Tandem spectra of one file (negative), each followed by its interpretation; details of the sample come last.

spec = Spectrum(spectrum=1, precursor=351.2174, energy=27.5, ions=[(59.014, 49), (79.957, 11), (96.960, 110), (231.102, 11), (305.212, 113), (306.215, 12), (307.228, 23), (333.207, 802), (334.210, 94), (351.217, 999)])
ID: Ion formula C20H31O5-; adduct and structure open.

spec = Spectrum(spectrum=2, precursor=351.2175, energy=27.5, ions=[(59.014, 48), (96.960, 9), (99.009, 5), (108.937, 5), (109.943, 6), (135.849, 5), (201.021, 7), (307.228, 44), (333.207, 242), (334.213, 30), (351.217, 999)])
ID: Ion formula C20H31O5-; adduct and structure open.

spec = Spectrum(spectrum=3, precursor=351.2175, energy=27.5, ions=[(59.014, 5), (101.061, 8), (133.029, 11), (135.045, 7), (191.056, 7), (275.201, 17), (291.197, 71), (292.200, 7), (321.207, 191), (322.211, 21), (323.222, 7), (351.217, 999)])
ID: Ion formula C20H31O5-; adduct and structure open.

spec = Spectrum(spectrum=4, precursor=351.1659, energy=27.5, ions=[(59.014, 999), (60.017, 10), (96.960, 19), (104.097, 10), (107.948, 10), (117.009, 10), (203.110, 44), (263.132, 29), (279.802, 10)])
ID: Fragments with one fitting formula: 59.014 C2H3O2-. Tentative formulas, best first: C15H27O9- (score 0.74, explains 50%). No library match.

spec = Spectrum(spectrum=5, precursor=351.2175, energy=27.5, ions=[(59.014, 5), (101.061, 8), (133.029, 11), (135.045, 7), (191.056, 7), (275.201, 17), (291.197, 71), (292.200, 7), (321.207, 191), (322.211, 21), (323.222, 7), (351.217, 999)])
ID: Ion formula C20H31O5-; adduct and structure open.

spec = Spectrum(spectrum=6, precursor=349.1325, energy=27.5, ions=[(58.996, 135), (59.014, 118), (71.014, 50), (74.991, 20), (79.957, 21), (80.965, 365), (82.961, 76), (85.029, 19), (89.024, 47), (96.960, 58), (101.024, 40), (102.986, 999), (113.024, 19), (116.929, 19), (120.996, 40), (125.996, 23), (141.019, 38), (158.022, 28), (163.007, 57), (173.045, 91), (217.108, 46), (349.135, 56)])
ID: Tentative formulas, best first: C15H25O7S- (score 0.51, explains 83%). Top candidate: [M-H]- of C15H26O7S. If C15H25O7S-: fragments: 217.108 C10H17O5-, 173.045 C7H9O5-, 163.007 C5H7O4S-, 120.996 C3H5O3S-, 102.986 C3H3O2S-, 101.024 C4H5O3-, 96.960 HO4S-, 89.024 C3H5O3-, 80.965 HO3S-, 71.014 C3H3O2-, 59.014 C2H3O2-, 58.996 C2H3S-. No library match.

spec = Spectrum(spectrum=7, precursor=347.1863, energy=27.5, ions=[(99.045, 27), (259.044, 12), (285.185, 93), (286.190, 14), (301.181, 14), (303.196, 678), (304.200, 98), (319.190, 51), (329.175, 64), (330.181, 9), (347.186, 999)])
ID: Ion C20H27O5-, likely [M-H]- of C20H28O5; structure open.

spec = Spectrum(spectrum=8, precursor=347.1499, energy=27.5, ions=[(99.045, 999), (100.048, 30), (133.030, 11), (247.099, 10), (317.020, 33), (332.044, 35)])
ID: Ion C19H23O6-, likely [M-H]- of C19H24O6; structure open. Confidence 0.87.
Assigned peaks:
- m/z 99.045 C5H7O2-

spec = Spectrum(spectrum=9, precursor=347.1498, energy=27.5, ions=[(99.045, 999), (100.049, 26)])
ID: Ion C19H23O6-, likely [M-H]- of C19H24O6; structure open. Confidence 0.85.
Assigned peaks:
- m/z 99.045 C5H7O2-

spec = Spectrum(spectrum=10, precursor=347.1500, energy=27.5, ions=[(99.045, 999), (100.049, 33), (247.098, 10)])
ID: Ion C19H23O6-, likely [M-H]- of C19H24O6; structure open. Confidence 0.87.
Assigned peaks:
- m/z 99.045 C5H7O2-

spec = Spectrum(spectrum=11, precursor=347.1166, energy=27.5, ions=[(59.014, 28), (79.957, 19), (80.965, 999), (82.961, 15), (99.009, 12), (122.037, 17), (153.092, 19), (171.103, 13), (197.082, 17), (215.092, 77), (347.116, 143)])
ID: Tentative formulas, best first: C15H23O7S- (score 0.18, explains 83%). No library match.

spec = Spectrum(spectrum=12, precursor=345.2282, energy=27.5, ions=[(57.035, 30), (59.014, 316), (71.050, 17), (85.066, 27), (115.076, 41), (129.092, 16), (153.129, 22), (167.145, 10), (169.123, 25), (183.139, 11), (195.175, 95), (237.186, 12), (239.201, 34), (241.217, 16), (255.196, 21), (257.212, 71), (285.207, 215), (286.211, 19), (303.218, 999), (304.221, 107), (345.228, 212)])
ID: Ion formula C18H33O6-; adduct and structure open.

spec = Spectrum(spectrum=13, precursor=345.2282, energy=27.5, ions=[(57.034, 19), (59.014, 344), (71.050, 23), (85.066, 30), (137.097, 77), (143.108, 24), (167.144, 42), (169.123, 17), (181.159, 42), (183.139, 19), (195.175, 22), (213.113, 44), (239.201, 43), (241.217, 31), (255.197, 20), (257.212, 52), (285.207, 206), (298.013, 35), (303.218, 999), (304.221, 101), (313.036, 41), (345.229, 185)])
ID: Ion formula C18H33O6-; adduct and structure open.

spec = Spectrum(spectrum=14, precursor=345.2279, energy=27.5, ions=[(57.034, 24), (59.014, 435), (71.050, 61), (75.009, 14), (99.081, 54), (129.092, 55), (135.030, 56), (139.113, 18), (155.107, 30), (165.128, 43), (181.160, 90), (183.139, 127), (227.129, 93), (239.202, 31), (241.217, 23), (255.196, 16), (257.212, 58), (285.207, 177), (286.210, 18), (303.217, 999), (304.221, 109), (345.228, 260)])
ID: Ion formula C18H33O6-; adduct and structure open.

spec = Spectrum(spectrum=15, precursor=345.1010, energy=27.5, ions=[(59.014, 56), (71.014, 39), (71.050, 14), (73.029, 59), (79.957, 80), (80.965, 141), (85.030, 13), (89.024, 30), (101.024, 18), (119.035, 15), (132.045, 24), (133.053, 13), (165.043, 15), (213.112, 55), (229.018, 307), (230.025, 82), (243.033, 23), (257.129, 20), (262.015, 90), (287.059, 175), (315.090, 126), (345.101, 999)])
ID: Tentative composition C15H21O7S-. Confidence 0.80.
Assigned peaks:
- m/z 345.101 C15H21O7S- precursor
- m/z 287.059 C12H15O6S- (C3H6O lost)
- m/z 229.018 C9H9O5S- (C6H12O2 lost)
- m/z 119.035 C4H7O4-
- m/z 101.024 C4H5O3-
- m/z 89.024 C3H5O3-
- m/z 85.030 C4H5O2-
- m/z 80.965 HO3S-
- m/z 73.029 C3H5O2-
- m/z 71.050 C4H7O-
- m/z 71.014 C3H3O2-
- m/z 59.014 C2H3O2-

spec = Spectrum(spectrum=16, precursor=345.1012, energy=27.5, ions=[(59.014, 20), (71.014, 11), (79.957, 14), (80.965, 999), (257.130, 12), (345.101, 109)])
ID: Ion C15H21O7S-, likely [M-H]- of C15H22O7S; structure open. Confidence 0.73.
Assigned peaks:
- m/z 345.101 C15H21O7S- precursor
- m/z 80.965 HO3S-

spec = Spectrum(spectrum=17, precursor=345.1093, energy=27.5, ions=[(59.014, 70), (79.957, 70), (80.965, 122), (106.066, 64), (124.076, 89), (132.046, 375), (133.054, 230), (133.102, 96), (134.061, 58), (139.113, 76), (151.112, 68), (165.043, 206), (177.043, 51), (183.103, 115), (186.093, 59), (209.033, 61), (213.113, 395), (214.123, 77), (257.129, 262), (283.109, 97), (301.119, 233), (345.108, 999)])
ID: Ion C17H17N2O6-, likely [M-H]- of C17H18N2O6; structure open. Confidence 0.93.
Assigned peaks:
- m/z 345.108 C17H17N2O6- precursor
- m/z 283.109 C16H15N2O3- (CH2O3 lost)
- m/z 209.033 C9H7NO5-•
- m/z 186.093 C12H12NO- (C5H5NO5 lost)
- m/z 177.043 C9H7NO3-•
- m/z 165.043 C8H7NO3-•
- m/z 134.061 C8H8NO-
- m/z 133.102 C10H13-
- m/z 133.054 C8H7NO-•
- m/z 132.046 C8H6NO-
- m/z 124.076 C7H10NO-
- m/z 106.066 C7H8N-
- m/z 59.014 C2H3O2-

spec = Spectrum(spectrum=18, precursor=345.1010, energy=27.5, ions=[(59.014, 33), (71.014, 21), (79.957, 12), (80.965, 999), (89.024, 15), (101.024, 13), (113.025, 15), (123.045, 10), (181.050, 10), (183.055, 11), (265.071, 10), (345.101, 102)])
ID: Ion C15H21O7S-, likely [M-H]- of C15H22O7S; structure open. Confidence 0.73.
Assigned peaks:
- m/z 345.101 C15H21O7S- precursor
- m/z 80.965 HO3S-

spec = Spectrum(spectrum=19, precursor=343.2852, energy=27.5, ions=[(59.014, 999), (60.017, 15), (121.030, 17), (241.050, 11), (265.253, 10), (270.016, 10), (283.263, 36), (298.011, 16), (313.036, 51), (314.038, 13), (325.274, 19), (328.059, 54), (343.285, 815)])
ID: Ion C20H39O4-, likely [M-H]- of C20H40O4; structure open. Confidence 0.85.
Assigned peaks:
- m/z 343.285 C20H39O4- precursor
- m/z 59.014 C2H3O2-

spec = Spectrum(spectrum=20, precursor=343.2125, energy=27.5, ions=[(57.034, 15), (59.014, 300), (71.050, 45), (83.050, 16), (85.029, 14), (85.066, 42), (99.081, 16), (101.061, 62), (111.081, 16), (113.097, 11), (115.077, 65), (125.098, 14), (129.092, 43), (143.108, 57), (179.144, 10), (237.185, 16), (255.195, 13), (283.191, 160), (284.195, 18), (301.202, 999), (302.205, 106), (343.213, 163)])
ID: Ion formula C18H31O6-; adduct and structure open.

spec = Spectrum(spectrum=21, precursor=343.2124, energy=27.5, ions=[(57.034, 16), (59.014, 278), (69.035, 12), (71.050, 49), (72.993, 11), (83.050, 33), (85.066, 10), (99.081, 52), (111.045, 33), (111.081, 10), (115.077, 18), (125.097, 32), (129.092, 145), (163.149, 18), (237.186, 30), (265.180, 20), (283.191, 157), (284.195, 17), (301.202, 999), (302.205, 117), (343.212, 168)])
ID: Ion formula C18H31O6-; adduct and structure open.

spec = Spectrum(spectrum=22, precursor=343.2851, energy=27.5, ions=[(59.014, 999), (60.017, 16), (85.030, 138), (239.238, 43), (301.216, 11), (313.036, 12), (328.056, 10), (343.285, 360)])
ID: Ion C20H39O4-, likely [M-H]- of C20H40O4; structure open. Confidence 0.84.
Assigned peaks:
- m/z 343.285 C20H39O4- precursor
- m/z 239.238 C16H31O- (C4H8O3 lost)
- m/z 85.030 C4H5O2-
- m/z 59.014 C2H3O2-

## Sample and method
Study organism: Helianthus annuus
Acquired on: Q Exactive
Dataset: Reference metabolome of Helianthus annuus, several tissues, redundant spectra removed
